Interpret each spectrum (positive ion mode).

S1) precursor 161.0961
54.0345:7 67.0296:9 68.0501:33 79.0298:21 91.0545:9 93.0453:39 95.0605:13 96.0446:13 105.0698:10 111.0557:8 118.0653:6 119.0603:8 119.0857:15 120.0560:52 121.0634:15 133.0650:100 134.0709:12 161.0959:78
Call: Ion formula probably C11H13O+. Elutes at 8.9 min.

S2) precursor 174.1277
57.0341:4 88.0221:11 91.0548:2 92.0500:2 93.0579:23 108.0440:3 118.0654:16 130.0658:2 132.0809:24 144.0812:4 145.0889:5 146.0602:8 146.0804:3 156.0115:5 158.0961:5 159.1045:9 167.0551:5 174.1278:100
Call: [M+H]+ of C12H15N; a weak lead is 2,2,4-Trimethyl-1,2-dihydroquinoline, CC1=CC(C)(C)Nc2ccccc21 or something close to it. Estimated probability 0.65. Elutes at 8.9 min.
Annotated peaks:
  m/z 91.0548 C7H7+ (loss of C5H9N)
  m/z 92.0500 C6H6N+ (loss of C6H10)
  m/z 93.0579 C6H7N+•
  m/z 118.0654 C8H8N+ (loss of C4H8)
  m/z 130.0658 C9H8N+ (loss of C3H8)
  m/z 132.0809 C9H10N+ (loss of C3H6)
  m/z 144.0812 C10H10N+ (loss of C2H6)
  m/z 145.0889 C10H11N+•
  m/z 158.0961 C11H12N+ (loss of CH4)
  m/z 159.1045 C11H13N+•
  m/z 174.1278 C12H16N+ (precursor)
Chance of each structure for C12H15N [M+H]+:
  2,2,4-Trimethyl-1,2-dihydroquinoline, CC1=CC(C)(C)Nc2ccccc21 (0.38)
  not listed (0.62)

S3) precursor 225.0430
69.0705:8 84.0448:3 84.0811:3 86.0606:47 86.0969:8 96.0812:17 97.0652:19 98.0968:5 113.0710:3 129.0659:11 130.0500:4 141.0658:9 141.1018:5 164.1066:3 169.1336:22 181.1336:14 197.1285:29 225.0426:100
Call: Fragments with one fitting formula: 113.0710 C5H9N2O+, 97.0652 C6H9O+, 86.0606 C4H8NO+, 84.0448 C4H6NO+. Elutes at 8.9 min.

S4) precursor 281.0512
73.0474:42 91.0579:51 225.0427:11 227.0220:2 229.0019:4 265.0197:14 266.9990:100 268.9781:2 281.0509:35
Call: Likely siloxane background ion. Estimated probability 0.95. Elutes at 8.9 min.

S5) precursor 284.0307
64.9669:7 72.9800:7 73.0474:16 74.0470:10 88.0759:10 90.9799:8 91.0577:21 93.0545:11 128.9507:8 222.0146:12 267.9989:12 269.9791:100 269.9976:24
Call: No confident match or formula. Elutes at 8.9 min.

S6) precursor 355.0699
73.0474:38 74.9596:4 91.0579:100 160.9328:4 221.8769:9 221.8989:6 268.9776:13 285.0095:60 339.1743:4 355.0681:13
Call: Likely siloxane background ion. Estimated probability 0.95. Elutes at 9.0 min.

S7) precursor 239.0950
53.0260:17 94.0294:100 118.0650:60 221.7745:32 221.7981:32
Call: Fragments with one fitting formula: 118.0650 C8H8N+, 94.0294 C5H4NO+. Elutes at 9.0 min.

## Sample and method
Sample origin: Bacillus subtilis
Study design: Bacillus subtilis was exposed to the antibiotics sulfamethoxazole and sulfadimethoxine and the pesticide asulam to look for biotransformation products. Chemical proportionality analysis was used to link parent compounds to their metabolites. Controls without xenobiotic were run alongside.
Treatment: sulfamethoxazole
Study: ChemProp2-Xenobiotic Metabolism
Tags: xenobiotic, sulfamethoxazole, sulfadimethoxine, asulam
